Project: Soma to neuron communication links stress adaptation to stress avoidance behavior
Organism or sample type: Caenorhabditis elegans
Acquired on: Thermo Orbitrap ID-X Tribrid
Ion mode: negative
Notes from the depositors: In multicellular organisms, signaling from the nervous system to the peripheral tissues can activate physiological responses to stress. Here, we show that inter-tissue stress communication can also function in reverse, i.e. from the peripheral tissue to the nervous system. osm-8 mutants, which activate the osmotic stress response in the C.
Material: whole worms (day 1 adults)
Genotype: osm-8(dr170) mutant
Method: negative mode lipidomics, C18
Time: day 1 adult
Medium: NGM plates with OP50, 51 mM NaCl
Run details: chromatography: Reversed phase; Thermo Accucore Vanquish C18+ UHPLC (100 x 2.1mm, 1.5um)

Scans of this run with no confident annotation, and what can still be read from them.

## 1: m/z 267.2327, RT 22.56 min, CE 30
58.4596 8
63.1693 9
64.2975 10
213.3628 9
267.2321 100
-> Tentative composition C17H31O2-. A better scan would help confirm this.

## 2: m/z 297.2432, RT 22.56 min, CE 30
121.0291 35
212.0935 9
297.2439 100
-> Tentative composition C18H33O3-. A better scan would help confirm this. The spectrum may be mixed.

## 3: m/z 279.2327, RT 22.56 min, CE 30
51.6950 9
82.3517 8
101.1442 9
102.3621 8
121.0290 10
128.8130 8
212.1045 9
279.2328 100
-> Composition C18H31O2-; not identified further. A better scan would help confirm this.

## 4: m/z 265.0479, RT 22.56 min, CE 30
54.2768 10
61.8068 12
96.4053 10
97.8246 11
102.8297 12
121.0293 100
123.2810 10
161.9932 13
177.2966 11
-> Tentative composition C14H8F3O2-. A better scan would help confirm this. Estimated probability 0.74. The spectrum may be mixed.
Possible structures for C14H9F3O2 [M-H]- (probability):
4-[4-(trifluoromethyl)phenoxy]benzaldehyde, O=Cc1ccc(Oc2ccc(C(F)(F)F)cc2)cc1 (0.11)
something else (0.89)
Annotated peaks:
121.0293 C7H5O2-

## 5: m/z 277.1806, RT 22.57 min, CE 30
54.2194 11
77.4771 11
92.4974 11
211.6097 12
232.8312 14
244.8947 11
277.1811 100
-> Tentative composition C17H25O3-. A better scan would help confirm this.

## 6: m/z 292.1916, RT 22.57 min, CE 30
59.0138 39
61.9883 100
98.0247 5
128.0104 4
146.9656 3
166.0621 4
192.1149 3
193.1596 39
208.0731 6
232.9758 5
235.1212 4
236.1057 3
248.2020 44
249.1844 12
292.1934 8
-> Tentative composition C17H26NO3-. This ion alone may not settle the call. Estimated probability 0.87. The spectrum may be mixed.
Annotated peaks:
59.0138 C2H3O2-
98.0247 C4H4NO2-
193.1596 C13H21O- loss of C4H5NO2
248.2020 C16H26NO- loss of CO2
292.1934 C17H26NO3- precursor

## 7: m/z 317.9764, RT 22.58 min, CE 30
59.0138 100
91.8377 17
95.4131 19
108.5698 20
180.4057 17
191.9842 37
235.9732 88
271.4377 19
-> Likely salt cluster ion: C6H11NO8PNaK-. A better scan would help confirm this. Estimated probability 0.93.

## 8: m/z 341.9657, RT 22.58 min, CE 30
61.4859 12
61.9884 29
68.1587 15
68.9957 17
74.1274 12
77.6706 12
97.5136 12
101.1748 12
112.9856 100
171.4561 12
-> Likely inorganic or metal-containing ion. A better scan would help confirm this. Estimated probability 0.78.

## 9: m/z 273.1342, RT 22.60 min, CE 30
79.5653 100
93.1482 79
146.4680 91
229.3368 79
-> Tentative composition C13H21O6-. A better scan would help confirm this. Some main peaks are unassigned, so the spectrum may be mixed.

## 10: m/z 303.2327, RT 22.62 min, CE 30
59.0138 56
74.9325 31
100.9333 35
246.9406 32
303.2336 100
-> Tentative composition C20H31O2-. A better scan would help confirm this.

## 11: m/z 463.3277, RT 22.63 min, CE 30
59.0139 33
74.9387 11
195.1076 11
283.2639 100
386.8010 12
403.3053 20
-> Tentative composition C24H47O8-. This ion alone may not settle the call. Estimated probability 0.88. The spectrum may be mixed.
Annotated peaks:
59.0139 C2H3O2-
283.2639 C18H35O2-
403.3053 C22H43O6- loss of C2H4O2

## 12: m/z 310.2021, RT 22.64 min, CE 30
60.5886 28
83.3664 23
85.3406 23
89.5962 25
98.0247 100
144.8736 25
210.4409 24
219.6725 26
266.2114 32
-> Composition C17H28NO4-; not identified further. Some main peaks are unassigned, so the spectrum may be mixed.

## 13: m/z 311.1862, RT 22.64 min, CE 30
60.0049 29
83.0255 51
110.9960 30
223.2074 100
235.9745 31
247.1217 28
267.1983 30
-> Tentative composition C17H27O5-. The spectrum may be mixed.

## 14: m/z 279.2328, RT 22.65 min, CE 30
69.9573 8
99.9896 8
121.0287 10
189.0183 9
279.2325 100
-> Composition C18H31O2-; not identified further. A better scan would help confirm this.

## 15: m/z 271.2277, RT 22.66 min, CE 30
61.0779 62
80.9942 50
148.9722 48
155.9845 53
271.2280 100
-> Tentative composition C16H31O3-. A better scan would help confirm this. The spectrum may be mixed.

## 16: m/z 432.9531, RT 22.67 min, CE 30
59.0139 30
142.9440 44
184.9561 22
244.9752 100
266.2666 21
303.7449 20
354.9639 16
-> Likely inorganic or metal-containing ion. Estimated probability 0.80.

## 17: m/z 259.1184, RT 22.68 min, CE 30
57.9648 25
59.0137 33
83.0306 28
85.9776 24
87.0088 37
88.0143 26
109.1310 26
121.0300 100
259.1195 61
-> Composition C12H19O6-; not identified further. A better scan would help confirm this. Estimated probability 0.91.
Annotated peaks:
59.0137 C2H3O2-
87.0088 C3H3O3-
121.0300 C7H5O2-
259.1195 C12H19O6- precursor

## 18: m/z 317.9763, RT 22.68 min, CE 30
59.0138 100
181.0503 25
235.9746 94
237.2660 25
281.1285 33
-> Likely salt cluster ion: C6H11NO8PNaK-. A better scan would help confirm this. Estimated probability 0.93.

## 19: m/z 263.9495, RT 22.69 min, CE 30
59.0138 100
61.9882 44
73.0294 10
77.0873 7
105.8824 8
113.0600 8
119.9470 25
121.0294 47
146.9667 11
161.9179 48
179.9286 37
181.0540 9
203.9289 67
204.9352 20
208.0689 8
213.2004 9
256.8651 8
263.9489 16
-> Mass differences fit C2H4O2 to 203.9289.

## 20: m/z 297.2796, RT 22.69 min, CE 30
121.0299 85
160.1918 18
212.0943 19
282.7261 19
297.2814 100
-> Composition C19H37O2-; not identified further. The spectrum may be mixed.

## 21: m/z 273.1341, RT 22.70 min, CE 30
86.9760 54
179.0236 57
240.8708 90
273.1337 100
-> Tentative composition C13H21O6-. A better scan would help confirm this. Some main peaks are unassigned, so the spectrum may be mixed.

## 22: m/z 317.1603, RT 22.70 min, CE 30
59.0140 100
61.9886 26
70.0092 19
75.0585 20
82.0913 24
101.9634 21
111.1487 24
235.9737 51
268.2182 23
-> Tentative composition C15H25O7-. A better scan would help confirm this. Some main peaks are unassigned, so the spectrum may be mixed. The spectrum may be mixed.

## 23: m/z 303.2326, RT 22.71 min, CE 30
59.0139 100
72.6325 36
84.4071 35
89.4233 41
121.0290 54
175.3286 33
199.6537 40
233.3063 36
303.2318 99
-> Composition C20H31O2-; not identified further. A better scan would help confirm this.

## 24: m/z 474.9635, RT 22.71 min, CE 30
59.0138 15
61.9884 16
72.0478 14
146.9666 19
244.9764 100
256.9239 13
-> Likely inorganic or metal-containing ion. Estimated probability 0.80. The spectrum may be mixed.

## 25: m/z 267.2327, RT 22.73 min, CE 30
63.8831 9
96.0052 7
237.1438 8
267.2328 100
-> Tentative composition C17H31O2-. A better scan would help confirm this.
